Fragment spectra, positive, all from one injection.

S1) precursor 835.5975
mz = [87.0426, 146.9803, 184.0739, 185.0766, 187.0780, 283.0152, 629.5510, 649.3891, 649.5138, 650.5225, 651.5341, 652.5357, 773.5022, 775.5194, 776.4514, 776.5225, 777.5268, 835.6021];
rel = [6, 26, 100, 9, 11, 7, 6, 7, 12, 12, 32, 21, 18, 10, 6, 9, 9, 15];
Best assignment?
Likely the lipid PC 40:6 (C48H84NO8P, [M+H]+). The selected precursor is its M+1 isotope peak. Estimated probability 0.74. Retention time: 385 s.

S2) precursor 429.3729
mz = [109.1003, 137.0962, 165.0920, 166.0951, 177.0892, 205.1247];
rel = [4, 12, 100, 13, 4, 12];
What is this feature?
Ion C29H49O2+, likely [M+H]+ of C29H48O2; structure open. Estimated probability 0.82. Retention time: 396 s.
Chance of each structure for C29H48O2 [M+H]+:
- Cc1c(C)c2c(c(C)c1O)CCC(C)(C=CCC(C)CCCC(C)CCCC(C)C)O2, p=19%
- Cc1c(C)c2c(c(C)c1O)CCC(C)(CCCC(C)CCCC(C)CCC1CC1C)O2, p=5%
- C=C(C)C(CCC(C)CCCC(C)C)CCC1(C)CCc2c(C)c(O)c(C)c(C)c2O1, p=4%
- CCCCCCCCCCCCCC=CCC1(C)CCc2c(C)c(O)c(C)c(C)c2O1, p=3%
- not listed, p=69%

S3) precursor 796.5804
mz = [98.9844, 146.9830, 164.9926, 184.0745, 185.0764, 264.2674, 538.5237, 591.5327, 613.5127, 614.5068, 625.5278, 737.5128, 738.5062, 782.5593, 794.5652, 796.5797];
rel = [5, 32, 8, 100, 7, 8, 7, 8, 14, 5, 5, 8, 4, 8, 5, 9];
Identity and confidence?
Tentative composition C45H83NO8P+. Retention time: 398 s.

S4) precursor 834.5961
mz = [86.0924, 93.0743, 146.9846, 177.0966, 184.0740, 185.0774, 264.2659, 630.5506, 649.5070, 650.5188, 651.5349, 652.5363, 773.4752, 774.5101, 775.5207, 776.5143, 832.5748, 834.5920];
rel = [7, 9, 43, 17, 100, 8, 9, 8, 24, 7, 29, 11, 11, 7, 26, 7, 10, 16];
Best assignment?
Mass differences fit C3H9N to 775.5207. Likely the lipid PC 40:6 (C48H84NO8P, [M+H]+). Estimated probability 0.76. Retention time: 402 s.

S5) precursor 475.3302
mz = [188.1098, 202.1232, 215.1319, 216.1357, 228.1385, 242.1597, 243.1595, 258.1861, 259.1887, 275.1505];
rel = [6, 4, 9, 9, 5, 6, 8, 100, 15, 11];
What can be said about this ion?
Tentative composition C31H43N2O2+. A better scan would help confirm this. Estimated probability 0.73. Retention time: 403 s.

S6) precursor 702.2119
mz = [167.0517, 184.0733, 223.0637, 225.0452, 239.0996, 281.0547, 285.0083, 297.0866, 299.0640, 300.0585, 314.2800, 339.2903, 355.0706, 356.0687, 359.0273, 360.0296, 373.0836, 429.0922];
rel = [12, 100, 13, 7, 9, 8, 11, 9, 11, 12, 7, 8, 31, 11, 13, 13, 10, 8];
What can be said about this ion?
Likely siloxane background ion. Estimated probability 0.95. Retention time: 427 s.

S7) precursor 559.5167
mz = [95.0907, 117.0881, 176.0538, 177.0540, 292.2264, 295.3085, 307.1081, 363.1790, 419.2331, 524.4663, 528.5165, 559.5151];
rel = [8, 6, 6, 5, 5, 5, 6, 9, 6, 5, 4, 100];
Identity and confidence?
Tentative composition C34H68N2NaO2+. Another ion of the same compound would help confirm this. Retention time: 439 s.

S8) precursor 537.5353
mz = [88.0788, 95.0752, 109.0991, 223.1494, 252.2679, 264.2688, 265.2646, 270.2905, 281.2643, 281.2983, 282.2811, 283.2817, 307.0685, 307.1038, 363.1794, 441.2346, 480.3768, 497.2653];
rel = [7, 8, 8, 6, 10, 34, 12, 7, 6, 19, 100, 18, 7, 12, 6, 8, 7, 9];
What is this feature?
Ion C34H69N2O2+, likely [M+H]+ of C34H68N2O2; structure open. A better scan would help confirm this. Estimated probability 0.70. Retention time: 440 s.
Chance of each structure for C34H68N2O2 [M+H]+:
- N-[2-(hexadecanoylamino)ethyl]hexadecanamide, CCCCCCCCCCCCCCCC(=O)NCCNC(=O)CCCCCCCCCCCCCCC, p=28%
- 2-hexyl-N-[2-(2-hexyldecanoylamino)ethyl]decanamide, CCCCCCCCC(CCCCCC)C(=O)NCCNC(=O)C(CCCCCC)CCCCCCCC, p=4%
- not listed, p=68%

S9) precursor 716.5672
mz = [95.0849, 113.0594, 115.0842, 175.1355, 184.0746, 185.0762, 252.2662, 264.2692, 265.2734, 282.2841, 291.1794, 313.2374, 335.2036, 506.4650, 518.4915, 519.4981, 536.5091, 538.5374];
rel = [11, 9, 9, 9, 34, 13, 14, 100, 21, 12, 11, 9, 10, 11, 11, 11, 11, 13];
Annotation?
Mass differences fit C6H12O6 to 536.5091. No formula scored well. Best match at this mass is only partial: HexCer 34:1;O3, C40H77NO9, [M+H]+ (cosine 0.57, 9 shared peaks). Retention time: 445 s.

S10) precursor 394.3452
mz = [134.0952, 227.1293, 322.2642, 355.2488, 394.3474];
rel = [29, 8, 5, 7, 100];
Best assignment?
Tentatively DODPA, CC(C)(C)CC(C)(C)c1ccc(Nc2ccc(C(C)(C)CC(C)(C)C)cc2)cc1 or a related isomer (C28H43N, [M+H]+). Estimated probability 0.53. Retention time: 448 s.
Chance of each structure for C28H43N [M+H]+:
- DODPA, CC(C)(C)CC(C)(C)c1ccc(Nc2ccc(C(C)(C)CC(C)(C)C)cc2)cc1, p=46%
- not listed, p=54%

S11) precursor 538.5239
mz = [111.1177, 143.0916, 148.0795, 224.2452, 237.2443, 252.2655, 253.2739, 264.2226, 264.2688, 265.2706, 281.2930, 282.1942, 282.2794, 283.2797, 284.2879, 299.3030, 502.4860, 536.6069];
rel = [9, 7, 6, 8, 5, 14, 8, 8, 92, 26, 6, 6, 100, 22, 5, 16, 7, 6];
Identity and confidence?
Likely the lipid Cer 34:1;O2 (C34H67NO3, [M+H]+). A better scan would help confirm this. Estimated probability 0.70. Retention time: 454 s.

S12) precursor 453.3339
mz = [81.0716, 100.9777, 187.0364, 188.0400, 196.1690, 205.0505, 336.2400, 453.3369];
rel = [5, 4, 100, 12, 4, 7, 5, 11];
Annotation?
Tentative composition C28H46NaO3+. Estimated probability 0.58. Retention time: 462 s.
Chance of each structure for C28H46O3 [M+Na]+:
- Cc1c(O)cc2c(c1C=O)OC(C)(CCCC(C)CCCC(C)CCCC(C)C)CC2, p=11%
- Cc1cc(O)c(C=O)c2c1OC(C)(CCCC(C)CCCC(C)CCCC(C)C)CC2, p=10%
- CC(=O)c1c(O)ccc2c1OC(C)(CCCC(C)CCCC(C)CCCC(C)C)CC2, p=6%
- CC(=O)c1cc2c(cc1O)OC(C)(CCCC(C)CCCC(C)CCCC(C)C)CC2, p=4%
- not listed, p=69%

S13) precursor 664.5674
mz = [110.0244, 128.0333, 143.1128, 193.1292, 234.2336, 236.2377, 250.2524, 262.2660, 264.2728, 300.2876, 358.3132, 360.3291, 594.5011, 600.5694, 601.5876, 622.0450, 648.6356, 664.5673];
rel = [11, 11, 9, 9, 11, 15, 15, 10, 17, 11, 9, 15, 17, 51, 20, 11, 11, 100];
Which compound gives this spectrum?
Low-mass fragments fit 110.0244 C5H4NO2+. No formula scored well. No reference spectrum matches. Retention time: 470 s.

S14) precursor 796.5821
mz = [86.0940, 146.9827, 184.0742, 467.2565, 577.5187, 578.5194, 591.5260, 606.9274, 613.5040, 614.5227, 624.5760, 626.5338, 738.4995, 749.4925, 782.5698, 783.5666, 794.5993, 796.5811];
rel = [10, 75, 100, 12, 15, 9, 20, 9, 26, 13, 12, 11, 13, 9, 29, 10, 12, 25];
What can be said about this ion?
Tentative composition C45H83NO8P+. Retention time: 478 s.

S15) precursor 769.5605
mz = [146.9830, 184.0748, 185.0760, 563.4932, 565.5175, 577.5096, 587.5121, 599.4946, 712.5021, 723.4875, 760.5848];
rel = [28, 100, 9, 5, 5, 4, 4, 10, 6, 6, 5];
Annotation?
Tentative composition C43H79NO8P+. The selected precursor is its M+1 isotope peak. Estimated probability 0.60. Retention time: 479 s.

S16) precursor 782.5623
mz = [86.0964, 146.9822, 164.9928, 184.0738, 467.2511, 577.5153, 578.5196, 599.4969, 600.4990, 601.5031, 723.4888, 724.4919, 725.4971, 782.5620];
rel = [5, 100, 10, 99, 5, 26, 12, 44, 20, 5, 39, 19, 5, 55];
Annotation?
Mass differences fit C3H9N to 723.4888. The ion is C42H82NNaO8P+. A better scan would help confirm this. Estimated probability 0.91. Retention time: 481 s.

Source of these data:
Species: Mus musculus
MS platform: impact
Material: feces
Genotype: ApoE knockout
Title: ApoE-Knockout Mice Hypoxia Antibiotics
Keywords: Fecal, Mouse, Hypoxia
